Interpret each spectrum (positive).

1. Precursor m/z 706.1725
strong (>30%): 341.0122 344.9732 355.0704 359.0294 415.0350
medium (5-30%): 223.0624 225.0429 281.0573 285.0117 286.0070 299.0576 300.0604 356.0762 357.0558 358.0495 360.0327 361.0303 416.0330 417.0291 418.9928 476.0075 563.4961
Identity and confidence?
Reads as siloxane background ion. A better scan would help confirm this. Retention 491 s.

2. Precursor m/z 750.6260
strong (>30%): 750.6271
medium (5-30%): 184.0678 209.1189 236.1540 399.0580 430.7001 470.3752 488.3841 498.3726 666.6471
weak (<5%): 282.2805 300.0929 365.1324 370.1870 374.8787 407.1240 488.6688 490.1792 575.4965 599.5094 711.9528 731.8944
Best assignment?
Best ion formula, uncertain: C45H84NO7+. A better scan would help confirm this. Retention 497 s.

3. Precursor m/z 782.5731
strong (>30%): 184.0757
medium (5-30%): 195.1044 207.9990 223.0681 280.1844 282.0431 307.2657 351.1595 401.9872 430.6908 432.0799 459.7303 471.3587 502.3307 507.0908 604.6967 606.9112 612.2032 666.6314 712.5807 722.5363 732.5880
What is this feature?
Best ion formula, uncertain: C44H81NO8P+. A better scan would help confirm this. Retention 495 s.

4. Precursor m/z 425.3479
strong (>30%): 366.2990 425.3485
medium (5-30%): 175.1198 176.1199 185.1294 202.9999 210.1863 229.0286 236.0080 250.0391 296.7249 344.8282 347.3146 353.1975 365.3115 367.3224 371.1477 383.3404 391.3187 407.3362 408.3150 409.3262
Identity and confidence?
Composition C23H45N4O3+; not identified further. A better scan would help confirm this. Retention 379 s.

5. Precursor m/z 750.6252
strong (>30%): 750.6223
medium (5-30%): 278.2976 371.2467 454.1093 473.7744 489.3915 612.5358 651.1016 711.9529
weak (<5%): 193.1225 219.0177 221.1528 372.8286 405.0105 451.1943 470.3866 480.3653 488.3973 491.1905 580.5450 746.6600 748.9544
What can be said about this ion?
Best ion formula, uncertain: C45H84NO7+. Retention 495 s.

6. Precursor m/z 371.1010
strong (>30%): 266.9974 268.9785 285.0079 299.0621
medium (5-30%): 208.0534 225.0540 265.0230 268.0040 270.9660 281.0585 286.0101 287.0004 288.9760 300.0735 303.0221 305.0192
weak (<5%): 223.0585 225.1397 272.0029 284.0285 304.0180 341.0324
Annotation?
Reads as siloxane background ion. Retention 544 s.

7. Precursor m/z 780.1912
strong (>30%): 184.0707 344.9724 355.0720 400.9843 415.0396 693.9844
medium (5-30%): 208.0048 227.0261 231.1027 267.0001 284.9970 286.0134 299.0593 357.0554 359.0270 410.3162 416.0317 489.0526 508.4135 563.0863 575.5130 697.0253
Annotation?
Reads as siloxane background ion. A better scan would help confirm this. Retention 516 s.

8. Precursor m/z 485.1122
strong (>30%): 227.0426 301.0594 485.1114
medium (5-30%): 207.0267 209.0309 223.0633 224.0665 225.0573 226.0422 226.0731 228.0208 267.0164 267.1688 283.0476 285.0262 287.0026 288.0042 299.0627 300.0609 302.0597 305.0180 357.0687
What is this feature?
Best ion formula, uncertain: C23H21F3N2NaO3S+. This ion alone may not settle the call. Retention 469 s.
Fragment ions: 223.0633 C12H9FN2Na+; 225.0573 C11H13O3S+; 485.1114 C23H21F3N2NaO3S+ (precursor)

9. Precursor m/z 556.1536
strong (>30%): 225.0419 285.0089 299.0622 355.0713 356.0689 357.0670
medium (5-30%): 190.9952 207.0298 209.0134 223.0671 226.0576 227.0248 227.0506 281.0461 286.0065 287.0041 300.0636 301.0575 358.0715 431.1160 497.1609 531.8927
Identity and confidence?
Reads as siloxane background ion. A better scan would help confirm this. Retention 451 s.

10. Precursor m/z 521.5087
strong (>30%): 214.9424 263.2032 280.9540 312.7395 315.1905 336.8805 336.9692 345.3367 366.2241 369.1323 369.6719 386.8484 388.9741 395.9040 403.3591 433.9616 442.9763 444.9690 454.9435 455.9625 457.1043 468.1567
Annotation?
Reads as inorganic or metal-containing ion. Retention 238 s.

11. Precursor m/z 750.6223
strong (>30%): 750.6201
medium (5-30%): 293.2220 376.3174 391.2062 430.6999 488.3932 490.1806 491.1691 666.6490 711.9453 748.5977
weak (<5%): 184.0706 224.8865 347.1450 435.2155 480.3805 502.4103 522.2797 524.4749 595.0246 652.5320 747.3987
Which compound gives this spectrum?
Best ion formula, uncertain: C45H84NO7+. Retention 500 s.

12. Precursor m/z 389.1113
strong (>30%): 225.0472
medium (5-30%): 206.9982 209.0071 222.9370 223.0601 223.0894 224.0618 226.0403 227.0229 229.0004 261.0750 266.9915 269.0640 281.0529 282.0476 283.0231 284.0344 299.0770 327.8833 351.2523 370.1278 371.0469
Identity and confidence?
Best ion formula, uncertain: C20H16F3N2O3+. A better scan would help confirm this. Retention 428 s.
Fragment ions: 223.0601 C12H8F3N+•; 261.0750 C15H10F3N+•; 282.0476 C17H8F2O2+•; 299.0770 C14H12F3NO3+•

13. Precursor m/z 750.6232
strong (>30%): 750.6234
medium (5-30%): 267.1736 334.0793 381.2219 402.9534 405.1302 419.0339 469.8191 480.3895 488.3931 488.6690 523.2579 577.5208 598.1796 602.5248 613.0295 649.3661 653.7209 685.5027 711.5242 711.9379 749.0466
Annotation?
Best ion formula, uncertain: C45H84NO7+. Retention 476 s.

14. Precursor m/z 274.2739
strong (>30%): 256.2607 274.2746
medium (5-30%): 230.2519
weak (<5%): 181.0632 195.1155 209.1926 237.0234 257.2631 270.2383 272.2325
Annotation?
Composition C16H36NO2+; not identified further. A better scan would help confirm this. Retention 317 s.

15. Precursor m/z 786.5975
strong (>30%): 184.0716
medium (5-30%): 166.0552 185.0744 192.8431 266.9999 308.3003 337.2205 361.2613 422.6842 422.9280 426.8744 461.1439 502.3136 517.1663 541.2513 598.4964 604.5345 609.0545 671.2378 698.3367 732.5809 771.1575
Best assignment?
Best ion formula, uncertain: C44H85NO8P+. Retention 468 s.

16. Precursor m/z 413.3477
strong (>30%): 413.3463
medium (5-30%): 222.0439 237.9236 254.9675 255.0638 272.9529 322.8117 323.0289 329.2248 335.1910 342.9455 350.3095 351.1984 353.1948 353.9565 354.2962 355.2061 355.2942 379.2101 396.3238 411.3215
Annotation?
Best ion formula, uncertain: C22H45N4O3+. A better scan would help confirm this. Retention 387 s.

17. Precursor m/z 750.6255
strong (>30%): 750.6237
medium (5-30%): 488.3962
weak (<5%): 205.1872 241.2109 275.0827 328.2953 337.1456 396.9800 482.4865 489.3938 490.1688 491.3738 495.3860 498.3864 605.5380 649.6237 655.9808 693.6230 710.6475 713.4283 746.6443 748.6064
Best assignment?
Best ion formula, uncertain: C45H84NO7+. Retention 530 s.

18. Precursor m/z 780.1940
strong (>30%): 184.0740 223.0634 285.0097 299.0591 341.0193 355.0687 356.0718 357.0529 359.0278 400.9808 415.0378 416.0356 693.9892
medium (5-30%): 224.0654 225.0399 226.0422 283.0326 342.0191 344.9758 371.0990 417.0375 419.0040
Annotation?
Reads as siloxane background ion. Retention 518 s.

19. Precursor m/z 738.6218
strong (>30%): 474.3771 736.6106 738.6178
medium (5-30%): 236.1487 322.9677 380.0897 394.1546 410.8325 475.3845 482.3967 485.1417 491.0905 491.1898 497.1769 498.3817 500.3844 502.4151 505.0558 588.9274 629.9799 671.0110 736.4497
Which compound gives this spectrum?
Tentative formulas, best first: C44H84NO7+, score 0.25. Retention 437 s.

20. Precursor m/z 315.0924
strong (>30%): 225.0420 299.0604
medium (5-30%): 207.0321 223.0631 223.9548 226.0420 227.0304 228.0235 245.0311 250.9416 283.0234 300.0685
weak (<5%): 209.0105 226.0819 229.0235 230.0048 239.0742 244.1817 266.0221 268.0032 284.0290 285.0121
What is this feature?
Reads as siloxane background ion. A better scan would help confirm this. Retention 370 s.

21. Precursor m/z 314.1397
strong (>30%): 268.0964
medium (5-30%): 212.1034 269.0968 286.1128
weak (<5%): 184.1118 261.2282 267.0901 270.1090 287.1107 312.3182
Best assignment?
Tentatively Coumarin 314, CCOC(=O)c1cc2cc3c4c(c2oc1=O)CCCN4CCC3 (C18H19NO4, [M+H]+). A better scan would help confirm this. Retention 334 s.
Fragment ions: 268.0964 C16H14NO3+ (loss of C2H6O)
Candidates for C18H19NO4 [M+H]+, with the chance of each: Coumarin 314, CCOC(=O)c1cc2cc3c4c(c2oc1=O)CCCN4CCC3: 0.67; none of these: 0.33

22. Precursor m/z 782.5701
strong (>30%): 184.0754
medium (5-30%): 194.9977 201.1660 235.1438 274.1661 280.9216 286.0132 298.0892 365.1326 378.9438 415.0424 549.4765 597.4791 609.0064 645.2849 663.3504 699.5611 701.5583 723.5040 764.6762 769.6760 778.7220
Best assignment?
Likely the lipid PC 36:4 (C44H80NO8P, [M+H]+). Retention 494 s.
Fragment ions: 184.0754 C12H10NO+

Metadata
Mass spectrometer: maXis
This injection: run type: blank; method: C18 reversed phase, ESI, maXis Q-TOF
Title: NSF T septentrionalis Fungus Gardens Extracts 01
